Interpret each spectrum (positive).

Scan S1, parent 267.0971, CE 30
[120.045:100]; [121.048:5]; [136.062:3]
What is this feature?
Likely Aminobenzoyl-glutamate, Nc1ccc(C(=O)NC(CCC(=O)O)C(=O)O)cc1 (C12H14N2O5, [M+H]+). Class: Carboxylic acids and derivatives. Estimated probability 0.80. Observed at 5.8 min.
Candidates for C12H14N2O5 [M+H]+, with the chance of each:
  Aminobenzoyl-glutamate, Nc1ccc(C(=O)NC(CCC(=O)O)C(=O)O)cc1: 80%
  something else: 20%

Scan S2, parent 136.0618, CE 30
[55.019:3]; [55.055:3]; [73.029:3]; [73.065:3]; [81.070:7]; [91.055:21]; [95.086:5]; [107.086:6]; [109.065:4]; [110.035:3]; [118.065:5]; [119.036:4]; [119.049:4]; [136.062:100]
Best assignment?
Tentative composition C5H6N5+. The spectrum may be mixed. Observed at 5.9 min.

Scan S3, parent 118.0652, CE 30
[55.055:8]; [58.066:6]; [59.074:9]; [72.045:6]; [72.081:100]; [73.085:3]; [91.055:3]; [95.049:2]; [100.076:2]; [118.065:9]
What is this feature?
Composition C8H8N+; not identified further. The spectrum may be mixed. Observed at 5.7 min.

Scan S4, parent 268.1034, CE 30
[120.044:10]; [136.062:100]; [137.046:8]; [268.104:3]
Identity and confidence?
Precursor loses C5H8O4 to 136.062. Likely Adenosine, Nc1ncnc2c1ncn2C1OC(CO)C(O)C1O or a close isomer (C10H13N5O4, [M+H]+). Class: Purine nucleosides. Estimated probability 0.76. Observed at 5.7 min.
Candidates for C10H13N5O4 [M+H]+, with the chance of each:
  Adenosine, Nc1ncnc2c1ncn2C1OC(CO)C(O)C1O: 38%
  something else: 62%

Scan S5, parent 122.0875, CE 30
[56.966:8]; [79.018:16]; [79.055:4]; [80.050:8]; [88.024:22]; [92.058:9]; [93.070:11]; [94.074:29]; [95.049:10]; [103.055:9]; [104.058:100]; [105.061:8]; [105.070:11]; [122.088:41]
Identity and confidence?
No annotation. Observed at 5.8 min.

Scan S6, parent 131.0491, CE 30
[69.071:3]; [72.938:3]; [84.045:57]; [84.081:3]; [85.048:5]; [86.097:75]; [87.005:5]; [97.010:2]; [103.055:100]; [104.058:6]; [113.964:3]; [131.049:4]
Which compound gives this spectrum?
Precursor loses CO to 103.055. Small ions: 103.055 C8H7+. Observed at 5.8 min.

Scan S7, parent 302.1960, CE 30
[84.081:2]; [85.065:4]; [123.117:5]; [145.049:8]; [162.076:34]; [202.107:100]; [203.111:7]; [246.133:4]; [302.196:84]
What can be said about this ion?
Likely CC1(C)CC(O)CC(C)(C)N1CCOC(=O)CCC(=O)O (C15H27NO5, [M+H]+). Estimated probability 0.73. Observed at 5.9 min.
Candidates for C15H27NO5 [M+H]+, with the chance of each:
  CC1(C)CC(O)CC(C)(C)N1CCOC(=O)CCC(=O)O: 73%
  something else: 27%

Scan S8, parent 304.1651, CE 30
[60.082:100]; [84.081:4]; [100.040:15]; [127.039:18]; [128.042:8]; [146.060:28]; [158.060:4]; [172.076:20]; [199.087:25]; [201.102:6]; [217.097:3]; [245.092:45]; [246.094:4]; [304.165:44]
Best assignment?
Precursor loses C3H9N to 245.092. Tentative composition C16H22N3O3+. Estimated probability 0.63. Observed at 5.8 min.

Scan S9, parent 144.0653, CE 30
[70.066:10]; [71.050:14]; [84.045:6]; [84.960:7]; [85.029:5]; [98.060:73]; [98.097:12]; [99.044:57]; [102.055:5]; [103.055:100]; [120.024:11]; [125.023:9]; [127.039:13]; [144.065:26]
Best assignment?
Precursor loses CH3NO to 99.044, CH2O2 to 98.060. Composition C6H10NO3+; not identified further. Estimated probability 0.98. The spectrum may be mixed. Observed at 5.8 min.

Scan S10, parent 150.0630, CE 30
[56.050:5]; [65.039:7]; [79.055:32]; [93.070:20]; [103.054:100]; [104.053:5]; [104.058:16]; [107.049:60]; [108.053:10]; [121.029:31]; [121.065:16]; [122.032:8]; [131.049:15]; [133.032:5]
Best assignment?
Composition C9H9O2+; not identified further. What was isolated is the M+1 isotope of that ion. Estimated probability 0.98. The spectrum may be mixed. Observed at 5.8 min.

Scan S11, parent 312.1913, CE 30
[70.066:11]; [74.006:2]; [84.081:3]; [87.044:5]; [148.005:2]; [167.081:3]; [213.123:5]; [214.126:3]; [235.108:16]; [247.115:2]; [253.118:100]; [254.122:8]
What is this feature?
Precursor loses C3H9N to 253.118. Tentative composition C15H26N3O4+. Estimated probability 0.61. Observed at 5.7 min.

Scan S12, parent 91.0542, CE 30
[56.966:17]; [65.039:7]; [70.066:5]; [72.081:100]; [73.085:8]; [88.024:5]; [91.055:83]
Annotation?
Composition C7H7+; not identified further. Possibly formed in the source. Observed at 5.8 min.

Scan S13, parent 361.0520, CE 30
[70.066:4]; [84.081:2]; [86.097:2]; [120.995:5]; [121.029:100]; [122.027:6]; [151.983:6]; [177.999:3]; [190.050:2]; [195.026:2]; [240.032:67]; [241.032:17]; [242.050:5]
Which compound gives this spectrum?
Tentative formulas, best first: C13H17N2O6S2+, score 0.82; C9H15N4NaO8P+, score 0.10. The first would be C13H16N2O6S2 as [M+H]+. Observed at 5.8 min.

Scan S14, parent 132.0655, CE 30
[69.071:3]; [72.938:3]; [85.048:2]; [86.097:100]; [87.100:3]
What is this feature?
Tentative composition C5H10NO3+. Much of the strong signal is not assigned to this ion. The spectrum may be mixed. Observed at 5.9 min.

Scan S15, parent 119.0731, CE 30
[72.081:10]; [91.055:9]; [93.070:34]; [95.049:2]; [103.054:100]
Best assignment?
Small ions: 103.054 C8H7+, 91.055 C7H7+. The spectrum may be mixed. Observed at 5.8 min.

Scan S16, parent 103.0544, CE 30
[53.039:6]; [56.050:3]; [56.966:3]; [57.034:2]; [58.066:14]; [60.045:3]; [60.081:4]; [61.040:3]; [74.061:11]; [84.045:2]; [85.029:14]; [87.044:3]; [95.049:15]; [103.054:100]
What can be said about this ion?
Composition C8H7+; not identified further. Possibly formed in the source. Observed at 5.7 min.

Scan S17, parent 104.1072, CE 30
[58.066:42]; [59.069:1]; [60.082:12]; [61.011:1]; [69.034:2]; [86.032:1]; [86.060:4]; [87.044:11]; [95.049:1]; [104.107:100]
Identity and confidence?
Precursor loses C2H6O to 58.066. Likely Choline, C[N+](C)(C)CCO or a close isomer (C5H14NO, [M]+). Class: Organonitrogen compounds. Estimated probability 0.80. The spectrum may be mixed. Observed at 5.7 min.
Candidates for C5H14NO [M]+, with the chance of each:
  Choline, C[N+](C)(C)CCO: 47%
  something else: 53%

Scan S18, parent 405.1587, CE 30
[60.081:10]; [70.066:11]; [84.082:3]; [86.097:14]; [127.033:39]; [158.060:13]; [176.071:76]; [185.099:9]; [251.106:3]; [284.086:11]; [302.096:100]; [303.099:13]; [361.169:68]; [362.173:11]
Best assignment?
Precursor loses CO2 to 361.169. Tentative formulas, best first: C19H25N4O4S+, score 0.52. The first would be C19H24N4O4S as [M+H]+. Assuming C19H25N4O4S+: peaks explained: 361.169 C18H25N4O2S+, 302.096 C15H16N3O2S+, 176.071 C10H10NO2+, 127.033 C5H7N2S+. Observed at 5.9 min.

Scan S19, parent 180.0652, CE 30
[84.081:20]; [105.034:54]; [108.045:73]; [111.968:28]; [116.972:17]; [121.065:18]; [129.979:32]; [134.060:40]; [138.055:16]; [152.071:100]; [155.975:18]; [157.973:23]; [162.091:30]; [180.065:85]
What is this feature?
Precursor loses CO to 152.071, C2H2O to 138.055, CH2O2 to 134.060, C2H5NO2 to 105.034. Assigned ions: 152.071 C8H10NO2+, 108.045 C6H6NO+. Likely formula C9H9NO3 ([M+H]+, ion C9H10NO3+). Estimated probability 0.73. Observed at 5.7 min.
Candidates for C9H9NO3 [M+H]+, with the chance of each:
  Hippuric acid, O=C(O)CNC(=O)c1ccccc1: 10%
  CC1C(=O)OCc2ccc(C=O)n21: 10%
  N-(3,4-dihydroxyphenyl)prop-2-enamide, C=CC(=O)Nc1ccc(O)c(O)c1: 4%
  something else: 76%

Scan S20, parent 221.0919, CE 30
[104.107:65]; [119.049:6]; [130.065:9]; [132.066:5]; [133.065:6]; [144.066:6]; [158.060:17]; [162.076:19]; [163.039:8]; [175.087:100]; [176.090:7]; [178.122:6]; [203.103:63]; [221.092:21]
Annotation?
Precursor loses CH2O2 to 175.087. Fragments: 175.087 C10H11N2O+, 163.039 C9H7O3+, 158.060 C10H8NO+, 144.066 C6H10NO3+, 130.065 C9H8N+, 119.049 C8H7O+. Likely formula C11H12N2O3 ([M+H]+, ion C11H13N2O3+). Much of the strong signal is not assigned to this ion. The spectrum may be mixed. Observed at 5.9 min.

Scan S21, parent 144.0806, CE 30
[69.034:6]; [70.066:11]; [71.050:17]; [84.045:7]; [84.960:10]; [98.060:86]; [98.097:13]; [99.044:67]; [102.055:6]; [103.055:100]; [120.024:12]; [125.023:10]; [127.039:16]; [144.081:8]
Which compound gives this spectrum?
Tentative composition C10H10N+. Possibly formed in the source. Much of the strong signal is not assigned to this ion. The spectrum may be mixed. Observed at 5.7 min.

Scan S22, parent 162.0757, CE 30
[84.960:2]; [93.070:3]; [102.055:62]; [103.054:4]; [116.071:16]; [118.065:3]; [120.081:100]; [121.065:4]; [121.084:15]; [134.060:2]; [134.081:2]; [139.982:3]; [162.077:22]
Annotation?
Precursor loses CH2O2 to 116.071, C2H4O2 to 102.055. Main product ions: 116.071 C5H10NO2+, 102.055 C4H8NO2+. Likely formula C6H11NO4 ([M+H]+, ion C6H12NO4+). Observed at 5.8 min.

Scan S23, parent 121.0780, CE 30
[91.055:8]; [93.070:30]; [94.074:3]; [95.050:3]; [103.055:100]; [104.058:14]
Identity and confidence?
Small ions: 93.070 C7H9+, 91.055 C7H7+. The spectrum may be mixed. Observed at 5.7 min.

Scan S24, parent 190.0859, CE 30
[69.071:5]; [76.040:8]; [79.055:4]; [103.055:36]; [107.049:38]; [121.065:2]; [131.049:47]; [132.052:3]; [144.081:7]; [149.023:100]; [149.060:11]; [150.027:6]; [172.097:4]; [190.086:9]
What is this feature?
Composition C11H12NO2+; not identified further. Estimated probability 0.96. The spectrum may be mixed. Observed at 5.7 min.

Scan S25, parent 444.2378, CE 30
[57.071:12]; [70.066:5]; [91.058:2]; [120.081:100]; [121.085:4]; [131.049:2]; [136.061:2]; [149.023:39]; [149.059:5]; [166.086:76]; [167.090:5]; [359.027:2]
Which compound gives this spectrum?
Small ions: 120.081 C8H10N+, 70.066 C4H8N+. Observed at 5.7 min.

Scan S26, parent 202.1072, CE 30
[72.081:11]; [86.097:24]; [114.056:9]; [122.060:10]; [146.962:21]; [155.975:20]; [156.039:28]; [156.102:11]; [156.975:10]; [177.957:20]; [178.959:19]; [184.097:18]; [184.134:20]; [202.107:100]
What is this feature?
Precursor loses H2O to 184.097, CH2O2 to 156.102. Tentative composition C9H16NO4+. Observed at 5.9 min.

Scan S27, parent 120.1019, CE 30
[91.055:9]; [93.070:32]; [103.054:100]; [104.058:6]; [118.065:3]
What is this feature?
Not annotated. The spectrum may be mixed. Observed at 5.7 min.

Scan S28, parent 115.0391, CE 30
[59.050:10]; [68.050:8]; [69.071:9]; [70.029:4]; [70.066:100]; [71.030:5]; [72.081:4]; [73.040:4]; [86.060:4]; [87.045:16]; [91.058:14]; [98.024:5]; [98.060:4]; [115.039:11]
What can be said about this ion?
Precursor loses CO to 87.045. Small ions: 87.045 C4H7O2+. Observed at 5.9 min.

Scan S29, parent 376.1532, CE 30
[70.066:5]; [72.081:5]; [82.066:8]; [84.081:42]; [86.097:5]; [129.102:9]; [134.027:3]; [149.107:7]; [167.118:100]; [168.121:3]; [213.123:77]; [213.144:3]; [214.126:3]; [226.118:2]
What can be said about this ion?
Small ions: 129.102 C6H13N2O+, 84.081 C5H10N+, 82.066 C5H8N+. Tentative formulas, best first: C15H26N3O6S+, score 0.45. Observed at 5.7 min.

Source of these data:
Organism or sample type: Mus musculus
Acquired on: Thermo Q Exactive Orbitrap
Study design: Mice underwent unilateral renal ischemia-reperfusion (UIR) or sham surgery, then received FG4592 or vehicle daily for 18 days. Kidney metabolomes at day 21 were compared to study the AKI to CKD transition and the effect of FG4592.
Time: day 21 after surgery
Strain: C57BL/6
Treatment: sham surgery
Material: kidney
Method: positive mode
Title: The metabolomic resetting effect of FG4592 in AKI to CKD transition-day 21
